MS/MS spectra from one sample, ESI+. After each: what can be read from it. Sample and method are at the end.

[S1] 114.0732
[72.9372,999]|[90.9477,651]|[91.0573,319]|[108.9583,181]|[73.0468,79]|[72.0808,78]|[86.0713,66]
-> Formula: undetermined. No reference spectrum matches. tR 79 s.

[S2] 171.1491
[171.1492,999] [precursor]|[89.0709,437] [C3H9N2O+ (loss of C6H10)]|[72.0444,240] [C3H6NO+ (loss of C6H13N)]|[108.9612,56]|[83.0854,54] [C6H11+ (loss of C3H8N2O)]|[126.9652,26]|[130.0169,23]|[55.0545,21] [C4H7+ (loss of C5H12N2O)]|[105.0039,13]|[109.9581,12]
-> Ion C9H19N2O+, likely [M+H]+ of C9H18N2O; structure open. Confidence 0.89. tR 79 s.
Possible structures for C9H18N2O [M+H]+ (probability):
3-Cyclohexyl-1,1-dimethylurea, CN(C)C(=O)NC1CCCCC1 (28%)
none of these (72%)

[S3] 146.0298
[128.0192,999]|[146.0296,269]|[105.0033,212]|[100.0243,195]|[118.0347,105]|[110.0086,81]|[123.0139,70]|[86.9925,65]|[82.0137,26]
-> Likely magnesium adduct ion: MgC3H8NO4+. Confidence 0.95. tR 80 s.

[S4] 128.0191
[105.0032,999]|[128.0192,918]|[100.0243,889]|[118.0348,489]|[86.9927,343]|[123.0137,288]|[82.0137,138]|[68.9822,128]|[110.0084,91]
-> Likely magnesium adduct ion: MgC3H6NO3+. Confidence 0.73. tR 85 s.

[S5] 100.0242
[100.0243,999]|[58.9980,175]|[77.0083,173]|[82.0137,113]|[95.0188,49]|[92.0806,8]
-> Likely magnesium adduct ion: MgC2H6NO2+. Confidence 0.88. tR 85 s.

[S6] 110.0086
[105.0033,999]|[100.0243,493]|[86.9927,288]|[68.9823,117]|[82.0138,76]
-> Likely magnesium adduct ion: MgC3H4NO2+. Confidence 0.97. tR 86 s.

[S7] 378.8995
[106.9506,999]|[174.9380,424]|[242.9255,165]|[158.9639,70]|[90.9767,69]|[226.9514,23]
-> Likely inorganic or metal-containing ion. Confidence 0.80. tR 88 s.

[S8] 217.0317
[217.0318,999] [precursor]|[199.0213,368] [C6H8NaO6+ (loss of H2O)]|[181.0108,100]|[163.0006,67]|[157.0106,36] [C4H6NaO5+ (loss of C2H4O2)]|[118.9874,11]|[209.8304,8]|[143.1183,8]
-> Tentatively Glucuronic acid, O=C(O)C1OC(O)C(O)C(O)C1O or a related isomer (C6H10O7, [M+Na]+). Confidence 0.56. tR 89 s.
Possible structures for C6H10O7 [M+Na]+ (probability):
Glucuronic acid, O=C(O)C1OC(O)C(O)C(O)C1O (56%)
2,3,4,5-tetrahydroxy-6-oxohexanoic acid, O=CC(O)C(O)C(O)C(O)C(=O)O (10%)
none of these (34%)

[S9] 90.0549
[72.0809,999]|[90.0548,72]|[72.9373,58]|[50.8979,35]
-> The ion is C3H8NO2+. Some main peaks are unassigned, so the spectrum may be mixed. tR 98 s.

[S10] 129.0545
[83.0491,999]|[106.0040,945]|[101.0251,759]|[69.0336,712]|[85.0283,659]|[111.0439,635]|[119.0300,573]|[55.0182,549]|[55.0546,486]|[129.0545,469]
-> The ion is C6H9O3+. tR 102 s.

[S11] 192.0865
[146.0811,999] [C6H12NO3+ (loss of CH2O2)]|[192.0865,714] [precursor]|[156.0654,476] [C7H10NO3+ (loss of 2 H2O)]|[128.0705,444] [C6H10NO2+ (loss of CH2O2 + H2O)]|[174.0760,146] [C7H12NO4+ (loss of H2O)]|[84.0444,146] [C4H6NO+ (loss of C3H8O4)]|[62.0603,34]|[110.0601,32]|[82.0651,31]
-> Tentatively 2-(2-hydroxyethylamino)pentanedioic acid, O=C(O)CCC(NCCO)C(=O)O (C7H13NO5, [M+H]+). Likely class: Carboxylic acids and derivatives. Confidence 0.68. tR 103 s.
Possible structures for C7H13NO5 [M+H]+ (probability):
2-(2-hydroxyethylamino)pentanedioic acid, O=C(O)CCC(NCCO)C(=O)O (68%)
CC(C(O)O)N1CC(O)C1C(=O)O (in silico) (3%)
none of these (29%)

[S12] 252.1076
[252.1085,999] [precursor]|[235.0824,487]|[206.1022,223] [C8H16NO5+ (loss of CH2O2)]|[216.0865,110] [C9H14NO5+ (loss of 2 H2O)]|[234.0979,78] [C9H16NO6+ (loss of H2O)]|[130.0498,59] [C5H8NO3+ (loss of C4H10O4)]|[217.0716,51] [C9H13O6+ (loss of H2O + NH3)]|[188.0916,47] [C8H14NO4+ (loss of CH2O2 + H2O)]|[190.0605,43]|[170.0812,31] [C8H12NO3+ (loss of CH6O4)]
-> The ion is C9H18NO7+. Confidence 0.96. tR 104 s.

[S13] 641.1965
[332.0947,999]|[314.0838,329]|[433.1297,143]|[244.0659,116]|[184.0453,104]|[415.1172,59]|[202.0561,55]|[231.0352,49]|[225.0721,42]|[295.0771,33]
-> Ranked ion formulas (unconfirmed): C31H33N2O13+ 0.25. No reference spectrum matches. tR 111 s.

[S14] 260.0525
[260.0526,999] [precursor]|[144.1020,373]|[171.1491,227]|[100.0755,132] [C5H10NO+ (loss of C3H5KO5)]|[92.0797,60]|[84.0809,55] [C5H10N+ (loss of C3H5KO6)]|[244.0274,32]|[222.9967,31]|[57.8934,27]
-> Tentatively N-acetylglucosamine, CC(=O)NC1C(O)OC(CO)C(O)C1O or a related isomer (C8H15NO6, [M+K]+). This ion alone may not settle the call. Confidence 0.70. tR 112 s.

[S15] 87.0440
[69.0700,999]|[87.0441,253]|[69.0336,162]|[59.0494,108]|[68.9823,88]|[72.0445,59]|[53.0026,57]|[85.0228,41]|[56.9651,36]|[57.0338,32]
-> The ion is C4H7O2+. This scan alone may not settle the call. tR 113 s.

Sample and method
Organism: Homo sapiens
This injection: method: LC-MS/MS positive, data-dependent MS2 setting IE0; material: meconium
Data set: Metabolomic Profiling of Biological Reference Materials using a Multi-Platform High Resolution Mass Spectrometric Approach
Keywords: Metabolomics, Biofluid
